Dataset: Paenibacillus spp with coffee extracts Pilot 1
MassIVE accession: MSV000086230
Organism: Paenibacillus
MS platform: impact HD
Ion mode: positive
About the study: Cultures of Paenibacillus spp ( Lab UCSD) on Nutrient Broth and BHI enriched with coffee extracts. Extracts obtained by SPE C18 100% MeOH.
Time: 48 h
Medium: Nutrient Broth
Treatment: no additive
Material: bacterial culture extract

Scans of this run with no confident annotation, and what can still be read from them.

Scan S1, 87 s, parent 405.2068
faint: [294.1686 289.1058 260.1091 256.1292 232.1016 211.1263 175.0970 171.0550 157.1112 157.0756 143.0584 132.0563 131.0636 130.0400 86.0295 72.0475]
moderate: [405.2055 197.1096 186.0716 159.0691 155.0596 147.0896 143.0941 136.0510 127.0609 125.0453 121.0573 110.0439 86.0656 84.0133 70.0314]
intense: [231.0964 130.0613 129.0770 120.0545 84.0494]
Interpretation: By mass alone: 157.0756 C10H9N2+, 130.0400 C7H4N3+.

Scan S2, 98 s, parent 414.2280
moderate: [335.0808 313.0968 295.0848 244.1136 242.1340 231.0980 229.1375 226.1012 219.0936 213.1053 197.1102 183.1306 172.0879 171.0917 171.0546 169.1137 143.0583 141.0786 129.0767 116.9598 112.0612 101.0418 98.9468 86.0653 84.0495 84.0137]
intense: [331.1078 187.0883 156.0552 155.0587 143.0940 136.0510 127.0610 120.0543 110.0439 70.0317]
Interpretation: By mass alone: 171.0917 C11H11N2+, 156.0552 C9H6N3+.

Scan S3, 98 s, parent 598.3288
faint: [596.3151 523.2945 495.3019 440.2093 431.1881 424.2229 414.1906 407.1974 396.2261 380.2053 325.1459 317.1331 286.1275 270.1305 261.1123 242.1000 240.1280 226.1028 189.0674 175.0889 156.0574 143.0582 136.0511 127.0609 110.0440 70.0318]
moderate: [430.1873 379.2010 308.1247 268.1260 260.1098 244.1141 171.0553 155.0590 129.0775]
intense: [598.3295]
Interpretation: Mass differences fit C2H5NO2 to 523.2945.

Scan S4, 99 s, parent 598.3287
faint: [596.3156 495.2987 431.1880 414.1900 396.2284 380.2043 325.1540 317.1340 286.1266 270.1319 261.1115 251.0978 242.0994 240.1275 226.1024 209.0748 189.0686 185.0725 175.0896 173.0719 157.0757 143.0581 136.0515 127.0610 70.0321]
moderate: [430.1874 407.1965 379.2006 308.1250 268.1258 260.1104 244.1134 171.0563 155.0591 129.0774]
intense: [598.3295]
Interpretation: By mass alone: 157.0757 C10H9N2+.

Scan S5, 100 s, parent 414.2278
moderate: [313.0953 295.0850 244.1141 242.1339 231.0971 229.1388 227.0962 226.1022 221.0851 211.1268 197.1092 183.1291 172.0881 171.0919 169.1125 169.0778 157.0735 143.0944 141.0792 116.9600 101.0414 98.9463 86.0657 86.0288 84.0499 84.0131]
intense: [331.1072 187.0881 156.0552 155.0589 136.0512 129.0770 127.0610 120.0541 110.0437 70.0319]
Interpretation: By mass alone: 171.0919 C11H11N2+, 156.0552 C9H6N3+.

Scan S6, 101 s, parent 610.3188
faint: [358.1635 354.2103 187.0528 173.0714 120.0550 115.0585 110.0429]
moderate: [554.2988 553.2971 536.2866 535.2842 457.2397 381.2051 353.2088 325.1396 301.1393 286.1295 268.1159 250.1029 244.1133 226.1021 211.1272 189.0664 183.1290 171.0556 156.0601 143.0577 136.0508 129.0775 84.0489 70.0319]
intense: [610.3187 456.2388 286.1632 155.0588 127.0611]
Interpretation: Mass differences fit C2H5NO2 to 535.2842.

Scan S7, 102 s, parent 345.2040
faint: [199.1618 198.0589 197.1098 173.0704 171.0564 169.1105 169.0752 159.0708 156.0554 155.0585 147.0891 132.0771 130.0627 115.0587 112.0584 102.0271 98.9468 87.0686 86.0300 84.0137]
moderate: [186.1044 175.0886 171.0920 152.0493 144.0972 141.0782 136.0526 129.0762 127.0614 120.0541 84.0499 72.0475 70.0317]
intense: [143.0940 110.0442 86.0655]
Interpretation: By mass alone: 171.0920 C11H11N2+, 156.0554 C9H6N3+.

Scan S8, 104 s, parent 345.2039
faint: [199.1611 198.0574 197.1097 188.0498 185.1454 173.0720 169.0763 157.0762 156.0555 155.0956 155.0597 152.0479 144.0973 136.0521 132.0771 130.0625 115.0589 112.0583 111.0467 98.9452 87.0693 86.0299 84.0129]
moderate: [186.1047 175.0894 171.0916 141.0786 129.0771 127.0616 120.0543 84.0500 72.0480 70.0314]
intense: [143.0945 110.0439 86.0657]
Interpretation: By mass alone: 171.0916 C11H11N2+, 156.0555 C9H6N3+.

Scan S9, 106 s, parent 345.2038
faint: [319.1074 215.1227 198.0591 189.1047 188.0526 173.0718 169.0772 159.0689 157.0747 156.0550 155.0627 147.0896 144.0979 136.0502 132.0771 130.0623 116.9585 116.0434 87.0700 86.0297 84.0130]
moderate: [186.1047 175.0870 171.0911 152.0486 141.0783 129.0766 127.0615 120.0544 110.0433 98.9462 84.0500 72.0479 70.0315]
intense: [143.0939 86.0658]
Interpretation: By mass alone: 171.0911 C11H11N2+, 156.0550 C9H6N3+.

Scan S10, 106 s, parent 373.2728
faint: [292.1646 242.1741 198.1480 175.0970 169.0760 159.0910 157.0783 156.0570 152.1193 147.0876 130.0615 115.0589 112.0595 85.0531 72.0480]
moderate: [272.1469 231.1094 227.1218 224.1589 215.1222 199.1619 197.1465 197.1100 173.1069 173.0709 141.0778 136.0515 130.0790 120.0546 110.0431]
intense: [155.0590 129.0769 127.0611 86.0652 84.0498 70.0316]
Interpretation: By mass alone: 173.1069 C11H13N2+, 159.0910 C10H11N2+.

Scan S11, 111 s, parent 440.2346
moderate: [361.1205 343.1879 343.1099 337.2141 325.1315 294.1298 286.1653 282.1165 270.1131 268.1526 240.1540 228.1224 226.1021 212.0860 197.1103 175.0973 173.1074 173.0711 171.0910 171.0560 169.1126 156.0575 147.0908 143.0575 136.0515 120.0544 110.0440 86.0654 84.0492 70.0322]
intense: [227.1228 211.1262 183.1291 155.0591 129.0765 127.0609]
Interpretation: By mass alone: 173.1074 C11H13N2+, 171.0910 C11H11N2+.

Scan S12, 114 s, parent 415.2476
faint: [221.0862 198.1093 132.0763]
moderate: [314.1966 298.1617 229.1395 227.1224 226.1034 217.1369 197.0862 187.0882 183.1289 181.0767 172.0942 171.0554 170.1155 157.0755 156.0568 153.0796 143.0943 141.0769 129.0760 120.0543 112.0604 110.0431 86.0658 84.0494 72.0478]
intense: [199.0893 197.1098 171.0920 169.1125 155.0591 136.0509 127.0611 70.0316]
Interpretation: By mass alone: 171.0920 C11H11N2+, 157.0755 C10H9N2+, 141.0769 C5H9N4O+.

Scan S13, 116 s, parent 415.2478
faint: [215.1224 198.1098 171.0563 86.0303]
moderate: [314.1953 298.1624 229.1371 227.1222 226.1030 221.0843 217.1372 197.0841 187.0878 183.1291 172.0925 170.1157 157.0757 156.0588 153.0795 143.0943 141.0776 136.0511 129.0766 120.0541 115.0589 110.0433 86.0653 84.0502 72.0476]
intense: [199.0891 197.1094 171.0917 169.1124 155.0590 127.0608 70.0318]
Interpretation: By mass alone: 171.0917 C11H11N2+, 157.0757 C10H9N2+.

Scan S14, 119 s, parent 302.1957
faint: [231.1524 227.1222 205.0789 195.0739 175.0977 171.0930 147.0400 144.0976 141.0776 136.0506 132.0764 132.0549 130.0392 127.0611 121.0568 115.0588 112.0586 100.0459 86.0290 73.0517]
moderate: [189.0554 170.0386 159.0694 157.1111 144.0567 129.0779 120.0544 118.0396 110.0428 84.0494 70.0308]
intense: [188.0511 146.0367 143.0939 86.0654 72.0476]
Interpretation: By mass alone: 132.0549 C7H6N3+, 130.0392 C7H4N3+, 118.0396 C6H4N3+.

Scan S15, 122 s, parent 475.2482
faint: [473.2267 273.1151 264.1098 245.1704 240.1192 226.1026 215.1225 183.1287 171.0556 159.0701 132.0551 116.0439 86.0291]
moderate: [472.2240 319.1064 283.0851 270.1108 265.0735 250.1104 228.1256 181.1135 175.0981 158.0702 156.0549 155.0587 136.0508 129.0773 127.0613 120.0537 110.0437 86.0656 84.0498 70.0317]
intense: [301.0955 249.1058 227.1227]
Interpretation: By mass alone: 156.0549 C9H6N3+, 132.0551 C7H6N3+.

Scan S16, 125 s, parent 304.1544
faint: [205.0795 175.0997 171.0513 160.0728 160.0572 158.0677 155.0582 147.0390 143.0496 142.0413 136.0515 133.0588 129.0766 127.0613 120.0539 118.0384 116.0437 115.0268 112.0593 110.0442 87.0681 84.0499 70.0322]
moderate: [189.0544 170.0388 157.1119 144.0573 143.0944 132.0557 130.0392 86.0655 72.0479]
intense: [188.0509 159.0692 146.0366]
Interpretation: By mass alone: 132.0557 C7H6N3+, 130.0392 C7H4N3+.
